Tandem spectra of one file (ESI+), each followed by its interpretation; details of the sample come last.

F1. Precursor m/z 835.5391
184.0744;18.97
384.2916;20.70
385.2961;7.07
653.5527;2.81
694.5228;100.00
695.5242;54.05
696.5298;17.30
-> Best ion formula, uncertain: C43H80O13P+. This scan alone may not settle the call. tR 9.6 min.

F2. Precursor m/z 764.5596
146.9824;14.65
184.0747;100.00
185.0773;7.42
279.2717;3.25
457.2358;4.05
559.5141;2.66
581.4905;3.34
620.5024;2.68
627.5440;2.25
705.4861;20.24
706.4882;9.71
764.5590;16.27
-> Losses from the precursor: C3H9N to 705.4861. Best ion formula, uncertain: C42H80NNaO7P+. Estimated probability 0.64. tR 9.7 min.

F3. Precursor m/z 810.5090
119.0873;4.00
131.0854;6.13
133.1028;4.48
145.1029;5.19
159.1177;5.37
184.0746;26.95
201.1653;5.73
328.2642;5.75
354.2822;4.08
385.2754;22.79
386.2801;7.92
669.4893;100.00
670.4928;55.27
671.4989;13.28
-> Losses from the precursor: C2H8NO4P to 669.4893. The ion is C47H73NO8P+. tR 9.8 min.

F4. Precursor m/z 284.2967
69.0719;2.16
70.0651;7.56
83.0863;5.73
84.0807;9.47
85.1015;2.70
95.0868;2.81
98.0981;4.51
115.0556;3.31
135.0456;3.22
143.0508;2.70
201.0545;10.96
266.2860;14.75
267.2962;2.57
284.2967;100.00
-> Losses from the precursor: H2O to 266.2860. Ion C18H38NO+, likely [M+H]+ of C18H37NO; structure open. Estimated probability 0.83. tR 9.8 min.

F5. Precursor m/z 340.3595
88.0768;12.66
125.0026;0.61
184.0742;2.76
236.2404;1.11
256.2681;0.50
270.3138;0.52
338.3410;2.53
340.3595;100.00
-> The ion is C22H46NO+. This scan alone may not settle the call. Estimated probability 0.96. tR 10.0 min.
Ranked candidates for C22H45NO [M+H]+: Docosanamide, CCCCCCCCCCCCCCCCCCCCCC(N)=O: 10%; 4-octadecylmorpholine, CCCCCCCCCCCCCCCCCCN1CCOCC1: 3%; none of these: 87%

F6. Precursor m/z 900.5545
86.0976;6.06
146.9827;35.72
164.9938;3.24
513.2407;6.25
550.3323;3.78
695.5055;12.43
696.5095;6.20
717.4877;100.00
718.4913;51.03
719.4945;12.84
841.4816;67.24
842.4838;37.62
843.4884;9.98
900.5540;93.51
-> Losses from the precursor: C3H9N to 841.4816. Probably PC 44:12, C52H80NO8P, as [M+Na]+. Estimated probability 0.85. tR 10.2 min.

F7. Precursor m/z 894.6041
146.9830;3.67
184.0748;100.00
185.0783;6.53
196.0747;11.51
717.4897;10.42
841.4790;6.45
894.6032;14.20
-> Best ion formula, uncertain: C53H85NO8P+. tR 10.3 min.

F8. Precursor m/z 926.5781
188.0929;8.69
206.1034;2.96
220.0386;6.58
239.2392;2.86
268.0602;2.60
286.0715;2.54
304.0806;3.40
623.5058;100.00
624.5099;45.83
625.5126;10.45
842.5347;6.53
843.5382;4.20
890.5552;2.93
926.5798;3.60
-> Tentatively CCC=CCC=CCC=CCC=CCC=CCC=CCCC(=O)OC(COC(=O)CCCCCCCCCCCCCCC)COP(=O)(O)OCCNCC1(O)OCC(O)C(O)C1O or a related isomer (C49H84NO13P, [M+H]+). Likely class: Glycerophospholipids. Estimated probability 0.57. tR 10.3 min.
Ranked candidates for C49H84NO13P [M+H]+: CCC=CCC=CCC=CCC=CCC=CCC=CCCC(=O)OC(COC(=O)CCCCCCCCCCCCCCC)COP(=O)(O)OCCNCC1(O)OCC(O)C(O)C1O: 57%; none of these: 43%

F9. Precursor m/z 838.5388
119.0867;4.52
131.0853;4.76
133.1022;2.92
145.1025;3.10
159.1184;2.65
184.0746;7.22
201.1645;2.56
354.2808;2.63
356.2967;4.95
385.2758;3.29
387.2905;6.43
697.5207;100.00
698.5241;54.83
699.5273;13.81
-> Losses from the precursor: C2H8NO4P to 697.5207. The ion is C49H77NO8P+. tR 10.4 min.

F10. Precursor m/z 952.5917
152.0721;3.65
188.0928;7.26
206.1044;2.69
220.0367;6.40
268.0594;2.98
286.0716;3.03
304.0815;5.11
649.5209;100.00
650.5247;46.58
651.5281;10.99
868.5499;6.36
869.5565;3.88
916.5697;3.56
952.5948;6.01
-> Tentatively CCC=CCC=CCC=CCC=CCC=CCC=CCCC(=O)OC(COC(=O)CCCCCCCC=CCCCCCCCC)COP(=O)(O)OCCNCC1(O)OCC(O)C(O)C1O or a related isomer (C51H86NO13P, [M+H]+). Likely class: Glycerophospholipids. Estimated probability 0.51. tR 10.4 min.
Ranked candidates for C51H86NO13P [M+H]+: CCC=CCC=CCC=CCC=CCC=CCC=CCCC(=O)OC(COC(=O)CCCCCCCC=CCCCCCCCC)COP(=O)(O)OCCNCC1(O)OCC(O)C(O)C1O: 37%; CCC=CCC=CCC=CCC=CCC=CCC=CCCC(=O)OCC(COP(=O)(O)OCCNCC1(O)OCC(O)C(O)C1O)OC(=O)CCCCCCCC=CCCCCCCCC: 10%; none of these: 53%

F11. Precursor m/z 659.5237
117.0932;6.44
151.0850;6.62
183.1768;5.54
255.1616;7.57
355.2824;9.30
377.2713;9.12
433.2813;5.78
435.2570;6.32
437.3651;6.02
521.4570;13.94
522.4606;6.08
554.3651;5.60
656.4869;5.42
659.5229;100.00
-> Best ion formula, uncertain: C39H72NaO6+. This scan alone may not settle the call. tR 10.4 min.

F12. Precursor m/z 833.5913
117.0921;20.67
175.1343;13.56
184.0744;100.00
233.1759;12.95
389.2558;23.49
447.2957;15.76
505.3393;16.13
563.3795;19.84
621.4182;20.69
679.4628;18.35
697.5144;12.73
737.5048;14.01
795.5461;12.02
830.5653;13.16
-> A weak lead: PC 40:7, C48H82NO8P, [M+H]+. What was isolated is the M+1 isotope of that ion. Estimated probability 0.50. tR 10.5 min.

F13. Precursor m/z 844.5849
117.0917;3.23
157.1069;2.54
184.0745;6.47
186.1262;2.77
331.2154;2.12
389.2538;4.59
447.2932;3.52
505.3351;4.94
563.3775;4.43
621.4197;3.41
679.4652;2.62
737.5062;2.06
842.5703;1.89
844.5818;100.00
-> Best ion formula, uncertain: C47H84NNaO8P+. This ion alone may not settle the call. Estimated probability 0.81. tR 10.6 min.

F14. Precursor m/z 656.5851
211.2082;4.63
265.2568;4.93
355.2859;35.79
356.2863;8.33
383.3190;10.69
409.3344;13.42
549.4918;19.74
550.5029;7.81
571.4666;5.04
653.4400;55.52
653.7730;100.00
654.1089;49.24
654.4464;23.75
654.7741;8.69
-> The ion is C39H78NO6+. This scan alone may not settle the call. Much of the strong signal is not assigned to this ion. tR 10.7 min.

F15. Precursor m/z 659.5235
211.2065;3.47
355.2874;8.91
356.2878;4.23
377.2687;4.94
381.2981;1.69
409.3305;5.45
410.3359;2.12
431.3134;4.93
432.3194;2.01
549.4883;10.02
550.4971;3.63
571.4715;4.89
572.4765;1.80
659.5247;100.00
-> Best ion formula, uncertain: C39H72NaO6+. tR 10.9 min.

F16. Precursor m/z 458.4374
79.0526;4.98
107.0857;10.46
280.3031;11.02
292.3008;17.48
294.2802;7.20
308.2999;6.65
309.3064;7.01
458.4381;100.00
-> Best ion formula, uncertain: C31H56NO+. Estimated probability 0.83. tR 10.9 min.

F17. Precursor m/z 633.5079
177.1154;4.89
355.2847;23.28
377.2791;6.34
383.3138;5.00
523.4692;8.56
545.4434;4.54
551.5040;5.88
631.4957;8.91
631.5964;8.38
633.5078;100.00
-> Best ion formula, uncertain: C37H70NaO6+. tR 10.9 min.

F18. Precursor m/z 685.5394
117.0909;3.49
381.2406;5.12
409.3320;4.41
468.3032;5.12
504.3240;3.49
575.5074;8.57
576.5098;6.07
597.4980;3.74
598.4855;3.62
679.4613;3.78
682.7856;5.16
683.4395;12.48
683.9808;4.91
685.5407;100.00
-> Best ion formula, uncertain: C41H74NaO6+. This scan alone may not settle the call. tR 10.9 min.

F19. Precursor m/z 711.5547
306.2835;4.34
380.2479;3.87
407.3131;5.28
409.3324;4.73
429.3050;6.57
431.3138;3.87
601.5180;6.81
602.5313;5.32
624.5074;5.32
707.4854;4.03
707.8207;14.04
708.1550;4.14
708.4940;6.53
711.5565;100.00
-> The ion is C43H76NaO6+. This scan alone may not settle the call. tR 11.1 min.

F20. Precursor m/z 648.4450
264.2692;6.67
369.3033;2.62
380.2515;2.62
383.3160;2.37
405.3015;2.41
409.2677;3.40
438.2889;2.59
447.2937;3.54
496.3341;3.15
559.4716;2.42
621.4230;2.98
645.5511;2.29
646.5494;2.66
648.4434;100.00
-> Best ion formula, uncertain: C39H63NNaO3S+. This scan alone may not settle the call. Estimated probability 0.59. tR 11.5 min.

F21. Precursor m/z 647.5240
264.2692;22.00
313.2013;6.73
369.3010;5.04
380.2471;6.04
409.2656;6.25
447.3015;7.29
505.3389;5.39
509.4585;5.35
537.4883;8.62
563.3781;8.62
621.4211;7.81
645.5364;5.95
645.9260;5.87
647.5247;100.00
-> The ion is C38H72NaO6+. This scan alone may not settle the call. tR 11.5 min.

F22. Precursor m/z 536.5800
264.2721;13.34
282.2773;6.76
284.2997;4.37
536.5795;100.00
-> Best ion formula, uncertain: C36H74NO+. tR 11.7 min.

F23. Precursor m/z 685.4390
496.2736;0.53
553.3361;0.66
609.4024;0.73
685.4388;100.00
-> Best ion formula, uncertain: C42H63NaO4P+. This ion alone may not settle the call. tR 11.8 min.

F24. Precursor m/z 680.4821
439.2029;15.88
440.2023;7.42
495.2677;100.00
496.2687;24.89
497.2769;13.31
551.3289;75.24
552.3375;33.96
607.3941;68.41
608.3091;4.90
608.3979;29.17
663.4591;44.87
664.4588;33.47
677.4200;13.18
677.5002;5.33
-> Losses from the precursor: NH3 to 663.4591. [M+NH4]+ of C42H63O4P, probably Tris(2,4-di-tert-butylphenyl)phosphate, CC(C)(C)c1ccc(OP(=O)(Oc2ccc(C(C)(C)C)cc2C(C)(C)C)Oc2ccc(C(C)(C)C)cc2C(C)(C)C)c(C(C)(C)C)c1. Estimated probability 0.80. tR 11.8 min.
Ranked candidates for C42H63O4P [M+NH4]+: Tris(2,4-di-tert-butylphenyl)phosphate, CC(C)(C)c1ccc(OP(=O)(Oc2ccc(C(C)(C)C)cc2C(C)(C)C)Oc2ccc(C(C)(C)C)cc2C(C)(C)C)c(C(C)(C)C)c1: 80%; none of these: 20%

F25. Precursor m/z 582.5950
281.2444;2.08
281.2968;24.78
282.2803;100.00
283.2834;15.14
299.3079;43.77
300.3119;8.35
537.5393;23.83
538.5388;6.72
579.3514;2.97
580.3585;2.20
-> Losses from the precursor: C2H7N to 537.5393. Likely N-[2-(hexadecanoylamino)ethyl]octadecanamide, CCCCCCCCCCCCCCCCCC(=O)NCCNC(=O)CCCCCCCCCCCCCCC or a close isomer (C36H72N2O2, [M+NH4]+). Estimated probability 0.71. tR 12.0 min.
Ranked candidates for C36H72N2O2 [M+NH4]+: N-[2-(hexadecanoylamino)ethyl]octadecanamide, CCCCCCCCCCCCCCCCCC(=O)NCCNC(=O)CCCCCCCCCCCCCCC: 71%; none of these: 29%

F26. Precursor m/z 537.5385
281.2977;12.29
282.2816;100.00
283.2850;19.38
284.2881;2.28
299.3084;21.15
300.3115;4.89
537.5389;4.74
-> Tentatively N-[2-(hexadecanoylamino)ethyl]hexadecanamide, CCCCCCCCCCCCCCCC(=O)NCCNC(=O)CCCCCCCCCCCCCCC or a related isomer (C34H68N2O2, [M+H]+). Likely class: Fatty Acyls. Estimated probability 0.68. tR 12.0 min.
Ranked candidates for C34H68N2O2 [M+H]+: N-[2-(hexadecanoylamino)ethyl]hexadecanamide, CCCCCCCCCCCCCCCC(=O)NCCNC(=O)CCCCCCCCCCCCCCC: 68%; none of these: 32%

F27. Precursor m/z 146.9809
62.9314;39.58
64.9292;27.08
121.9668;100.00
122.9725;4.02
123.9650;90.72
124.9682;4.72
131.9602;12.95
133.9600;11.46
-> Likely inorganic or metal-containing ion. Estimated probability 0.80. tR 13.1 min.

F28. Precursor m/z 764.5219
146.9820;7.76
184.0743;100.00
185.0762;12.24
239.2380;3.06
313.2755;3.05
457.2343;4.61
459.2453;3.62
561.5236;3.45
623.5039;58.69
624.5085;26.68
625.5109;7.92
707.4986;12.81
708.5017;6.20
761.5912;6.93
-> Losses from the precursor: C2H8NO4P to 623.5039. The ion is C43H75NO8P+. This scan alone may not settle the call. Estimated probability 0.92. tR 13.1 min.

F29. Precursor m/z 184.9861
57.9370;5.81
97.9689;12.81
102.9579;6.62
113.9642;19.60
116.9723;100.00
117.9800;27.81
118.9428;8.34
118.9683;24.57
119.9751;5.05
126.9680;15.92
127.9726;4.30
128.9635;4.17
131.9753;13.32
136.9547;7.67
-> Likely inorganic or metal-containing ion. Estimated probability 0.80. tR 13.3 min.

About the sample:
Source given for the study: food metagenome
MS platform: maXis
Preparation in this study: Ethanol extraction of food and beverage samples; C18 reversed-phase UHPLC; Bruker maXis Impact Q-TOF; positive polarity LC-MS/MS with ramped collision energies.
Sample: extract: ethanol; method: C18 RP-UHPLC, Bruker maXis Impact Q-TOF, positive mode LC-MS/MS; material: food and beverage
Project: Global Foodomics dataset 3500
MassIVE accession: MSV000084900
